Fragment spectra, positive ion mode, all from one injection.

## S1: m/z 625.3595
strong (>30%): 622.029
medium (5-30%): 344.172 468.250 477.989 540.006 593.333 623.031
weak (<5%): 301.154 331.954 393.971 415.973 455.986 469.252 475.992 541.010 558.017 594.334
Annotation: The ion is C34H49N4O7+. A better scan would help confirm this. Some main peaks are unassigned, so the spectrum may be mixed. Retention time: 4.2 min.

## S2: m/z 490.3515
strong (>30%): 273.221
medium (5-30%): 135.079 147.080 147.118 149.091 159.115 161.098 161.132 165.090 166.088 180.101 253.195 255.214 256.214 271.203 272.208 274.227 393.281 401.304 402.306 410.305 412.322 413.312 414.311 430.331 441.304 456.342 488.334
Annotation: Best ion formula, uncertain: C29H48NO5+. (p = 0.80). Retention time: 4.4 min.
Annotated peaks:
- 135.079 C9H11O+
- 147.080 C10H11O+
- 159.115 C12H15+
- 161.132 C12H17+
- 165.090 C10H13O2+
- 180.101 C10H14NO2+
- 253.195 C19H25+
- 271.203 C19H27O+
- 273.221 C19H29O+
- 401.304 C26H41O3+ (loss of C3H7NO2)
- 410.305 C27H40NO2+ (loss of C2H8O3)
- 430.331 C27H44NO3+ (loss of C2H4O2)
Structure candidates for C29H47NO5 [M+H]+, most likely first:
- CC(=O)OC1CC2C3CCC4C(=O)C(O)CCC4(C)C3CCC2(C)C1C(C)C1NCC(C)CC1O, p=0.07
- CC(=O)OC1CC(CO)CNC12OC1CC3C4CCC5CC(O)CCC5(C)C4CCC3(C)C1C2C (in silico), p=0.04
- not listed, p=0.89

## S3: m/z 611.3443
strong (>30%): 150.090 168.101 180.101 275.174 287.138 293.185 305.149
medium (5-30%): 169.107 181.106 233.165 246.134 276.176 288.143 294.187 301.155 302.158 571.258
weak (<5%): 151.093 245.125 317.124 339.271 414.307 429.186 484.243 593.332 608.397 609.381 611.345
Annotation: C33H47N4O7+; most likely C33H46N4O7 as [M+H]+. No structure assigned. A better scan would help confirm this. (p = 0.79). Retention time: 4.8 min.
Annotated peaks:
- 150.090 C9H12NO+
- 168.101 C9H14NO2+
- 180.101 C10H14NO2+
- 245.125 C14H17N2O2+
- 275.174 C16H23N2O2+
- 287.138 C16H19N2O3+
- 293.185 C16H25N2O3+
- 305.149 C16H21N2O4+
- 414.307 C25H40N3O2+ (loss of C8H7NO5)
- 611.345 C33H47N4O7+ precursor

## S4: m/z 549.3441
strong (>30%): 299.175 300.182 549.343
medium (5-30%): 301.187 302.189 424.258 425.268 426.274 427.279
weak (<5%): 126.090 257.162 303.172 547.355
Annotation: C32H45N4O4+; most likely C32H44N4O4 as [M+H]+. No structure assigned. Likely class: Tetrapyrroles and derivatives. A better scan would help confirm this. (p = 0.89). Retention time: 4.6 min.
Annotated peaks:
- 299.175 C18H23N2O2+
- 300.182 C18H24N2O2+•
- 549.343 C32H45N4O4+ precursor

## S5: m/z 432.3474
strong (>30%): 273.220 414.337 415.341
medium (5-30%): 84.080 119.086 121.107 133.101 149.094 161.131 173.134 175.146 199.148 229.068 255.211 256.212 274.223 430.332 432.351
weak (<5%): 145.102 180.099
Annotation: The ion is C27H46NO3+. A better scan would help confirm this. Retention time: 4.4 min.

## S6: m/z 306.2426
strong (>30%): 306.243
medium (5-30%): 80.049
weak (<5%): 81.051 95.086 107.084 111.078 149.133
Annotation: Ranked ion formulas (unconfirmed): C19H32NO2+, score 0.74. The first would be C19H31NO2 as [M+H]+. Under C19H32NO2+: fragment formulas: 107.084 C8H11+, 95.086 C7H11+, 80.049 C5H6N+. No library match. Retention time: 4.6 min.

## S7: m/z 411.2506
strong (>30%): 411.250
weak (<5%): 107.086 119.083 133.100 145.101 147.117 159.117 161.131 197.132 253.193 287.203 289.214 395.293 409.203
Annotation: C24H36NaO4+; most likely C24H36O4 as [M+Na]+. No structure assigned. Likely class: Steroids and steroid derivatives. A better scan would help confirm this. (p = 0.80). Retention time: 5.7 min.
Annotated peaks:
- 133.100 C10H13+
- 145.101 C11H13+
- 161.131 C12H17+
- 197.132 C15H17+
- 253.193 C19H25+ (loss of C5H11NaO4)
- 289.214 C19H29O2+ (loss of C5H7NaO2)
- 411.250 C24H36NaO4+ precursor
Structure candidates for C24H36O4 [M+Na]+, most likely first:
- 3,12-Diketocholanic acid, CC(CCC(=O)O)C1CCC2C3CCC4CC(=O)CCC4(C)C3CC(=O)C12C, p=0.32
- 7alpha-hydroxy-3-oxochol-4-en-24-oate, CC(CCC(=O)O)C1CCC2C3C(O)CC4=CC(=O)CCC4(C)C3CCC12C, p=0.13
- 3,6-Diketocholanic acid, CC(CCC(=O)O)C1CCC2C3CC(=O)C4CC(=O)CCC4(C)C3CCC12C, p=0.07
- CC(CCC(=O)O)C1CC(=O)C2=C3CCC4CC(O)CCC4(C)C3CCC21C, p=0.04
- not listed, p=0.44

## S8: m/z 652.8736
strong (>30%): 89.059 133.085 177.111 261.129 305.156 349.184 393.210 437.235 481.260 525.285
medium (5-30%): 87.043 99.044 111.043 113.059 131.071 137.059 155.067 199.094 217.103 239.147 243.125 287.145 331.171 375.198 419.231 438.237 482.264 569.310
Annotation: Fragments with one fitting formula: 89.059 C4H9O2+, 87.043 C4H7O2+. Possible markers: 89.059 (polyethylene glycol unit). No confident formula. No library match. Retention time: 3.9 min.

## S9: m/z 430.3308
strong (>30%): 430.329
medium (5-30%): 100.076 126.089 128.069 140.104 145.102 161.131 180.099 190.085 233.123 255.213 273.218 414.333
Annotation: Best ion formula, uncertain: C27H44NO3+. (p = 0.79). Retention time: 4.3 min.
Annotated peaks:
- 100.076 C5H10NO+
- 126.089 C7H12NO+
- 128.069 C6H10NO2+
- 161.131 C12H17+
- 190.085 C11H12NO2+
- 273.218 C19H29O+ (loss of C8H15NO2)
- 430.329 C27H44NO3+ precursor
Structure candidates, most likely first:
- Isoesculeogenin A, CC1C2C(CC3C4CCC5CC(O)CCC5(C)C4CCC32C)OC12NCC(CO)CC2O as [M+H-H2O]+, p=0.11
- CC1CNC2C(C)C3CCC4C5CCC6CC(O)CCC6(C)C5CC4(C)C3OC23OC13 as [M+H]+, p=0.07
- CC1CNC2C(C)C3C(CC4C5CCC6CC(O)CCC6(C)C5CCC43C)OC2(O)C1O as [M+H-H2O]+, p=0.05
- CC1CNC2(OC3CC4C5CCC6CC(O)CCC6(C)C5CCC4(C)C3C2C)C(=O)C1 as [M+H]+ (in silico), p=0.04
- CC1C2C(CC3C4CC=C5CCCCC5(C)C4CCC32C)OC12NCC(CO)CC2O as [M+H]+ (in silico), p=0.03
- not listed, p=0.70

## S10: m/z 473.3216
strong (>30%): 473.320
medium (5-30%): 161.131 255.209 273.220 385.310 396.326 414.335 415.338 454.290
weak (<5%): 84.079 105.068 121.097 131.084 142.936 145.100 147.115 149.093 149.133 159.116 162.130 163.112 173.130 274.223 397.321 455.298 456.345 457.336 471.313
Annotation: Best ion formula, uncertain: C27H46NaO5+. Another ion of the same compound would help confirm this. Retention time: 5.0 min.

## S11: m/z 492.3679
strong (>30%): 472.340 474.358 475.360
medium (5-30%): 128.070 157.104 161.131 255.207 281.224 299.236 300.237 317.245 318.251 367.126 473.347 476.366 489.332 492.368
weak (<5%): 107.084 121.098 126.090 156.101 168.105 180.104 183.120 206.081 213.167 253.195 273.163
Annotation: Best ion formula, uncertain: C29H50NO5+. A better scan would help confirm this. Retention time: 4.2 min.

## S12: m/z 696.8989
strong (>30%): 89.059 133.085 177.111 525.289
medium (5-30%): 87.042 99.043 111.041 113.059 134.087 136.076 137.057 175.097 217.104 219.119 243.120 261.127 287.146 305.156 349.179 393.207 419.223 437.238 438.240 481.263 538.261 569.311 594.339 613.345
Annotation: Fragments with one fitting formula: 89.059 C4H9O2+, 87.042 C4H7O2+. Possible markers: 89.059 (polyethylene glycol unit). No confident formula. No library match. Retention time: 4.0 min.

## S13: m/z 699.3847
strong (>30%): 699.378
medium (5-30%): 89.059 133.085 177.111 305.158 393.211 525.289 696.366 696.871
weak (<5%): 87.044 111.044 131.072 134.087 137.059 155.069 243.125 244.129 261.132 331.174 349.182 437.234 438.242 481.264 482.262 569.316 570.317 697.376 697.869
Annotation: Fragments with one fitting formula: 111.044 C6H7O2+, 89.059 C4H9O2+, 87.044 C4H7O2+. Possible markers: 89.059 (polyethylene glycol unit). No confident formula. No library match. Retention time: 4.0 min.

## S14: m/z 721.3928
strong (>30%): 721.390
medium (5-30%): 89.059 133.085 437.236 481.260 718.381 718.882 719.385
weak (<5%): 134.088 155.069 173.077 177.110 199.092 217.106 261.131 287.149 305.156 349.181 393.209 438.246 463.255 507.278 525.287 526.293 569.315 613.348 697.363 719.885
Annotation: Best ion formula, uncertain: C43H53N4O6+. A better scan would help confirm this. (p = 0.72). Retention time: 4.0 min.
Annotated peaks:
- 155.069 C8H11O3+
- 199.092 C8H13N3O3+•
- 261.131 C12H21O6+
- 349.181 C26H23N+•
- 393.209 C19H29N4O5+
- 437.236 C21H33N4O6+
- 463.255 C28H35N2O4+
- 525.287 C37H37N2O+ (loss of C6H16N2O5)
- 569.315 C39H41N2O2+ (loss of C4H12N2O4)

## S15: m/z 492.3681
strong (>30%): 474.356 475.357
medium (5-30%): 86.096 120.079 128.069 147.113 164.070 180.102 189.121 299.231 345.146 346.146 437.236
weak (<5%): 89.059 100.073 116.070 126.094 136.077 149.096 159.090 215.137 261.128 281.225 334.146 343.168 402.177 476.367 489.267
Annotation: Best ion formula, uncertain: C29H50NO5+. A better scan would help confirm this. (p = 0.78). Retention time: 4.0 min.
Annotated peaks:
- 86.096 C5H12N+
- 116.070 C5H10NO2+
- 120.079 C8H10N+
- 128.069 C6H10NO2+
- 149.096 C10H13O+
- 164.070 C9H10NO2+
- 180.102 C10H14NO2+
- 474.356 C29H48NO4+ (loss of H2O)

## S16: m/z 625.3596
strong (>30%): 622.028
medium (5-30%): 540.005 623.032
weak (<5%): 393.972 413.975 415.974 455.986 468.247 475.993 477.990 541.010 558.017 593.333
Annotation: The ion is C34H49N4O7+. A better scan would help confirm this. Some main peaks are unassigned, so the spectrum may be mixed. Retention time: 4.1 min.

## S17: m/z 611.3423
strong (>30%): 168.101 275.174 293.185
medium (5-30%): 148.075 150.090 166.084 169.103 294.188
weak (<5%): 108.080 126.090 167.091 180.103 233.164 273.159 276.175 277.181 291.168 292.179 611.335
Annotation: Best ion formula, uncertain: C33H47N4O7+. Likely class: Tetrapyrroles and derivatives. A better scan would help confirm this. (p = 0.83). Retention time: 4.7 min.
Annotated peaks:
- 126.090 C7H12NO+
- 148.075 C9H10NO+
- 150.090 C9H12NO+
- 166.084 C9H12NO2+
- 168.101 C9H14NO2+
- 273.159 C16H21N2O2+
- 275.174 C16H23N2O2+
- 293.185 C16H25N2O3+
- 611.335 C33H47N4O7+ precursor

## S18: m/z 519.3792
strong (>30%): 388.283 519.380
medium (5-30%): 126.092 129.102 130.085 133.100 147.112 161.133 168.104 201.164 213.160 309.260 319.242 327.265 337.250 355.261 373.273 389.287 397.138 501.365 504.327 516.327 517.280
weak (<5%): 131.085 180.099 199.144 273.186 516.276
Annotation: Precursor loses H2O to 501.365. Fragments with one fitting formula: 133.100 C10H13+, 131.085 C10H11+, 129.102 C6H13N2O+. No confident formula. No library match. Retention time: 4.2 min.

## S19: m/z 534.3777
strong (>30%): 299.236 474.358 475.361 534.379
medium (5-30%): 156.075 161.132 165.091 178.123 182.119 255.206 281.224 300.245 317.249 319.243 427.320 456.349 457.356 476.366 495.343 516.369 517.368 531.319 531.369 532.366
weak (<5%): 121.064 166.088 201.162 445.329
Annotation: Fragments with one fitting formula: 161.132 C12H17+, 156.075 C6H10N3O2+. No confident formula. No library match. Retention time: 4.7 min.

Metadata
Sample origin: Homo sapiens
MS platform: maXis
Preparation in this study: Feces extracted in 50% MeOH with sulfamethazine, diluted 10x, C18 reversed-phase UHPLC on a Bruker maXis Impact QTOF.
Treatment: no buffer
Material: feces
Clinical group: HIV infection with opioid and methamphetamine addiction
Extract: 50% methanol
Method: C18 RP-UHPLC, Bruker maXis Impact
Data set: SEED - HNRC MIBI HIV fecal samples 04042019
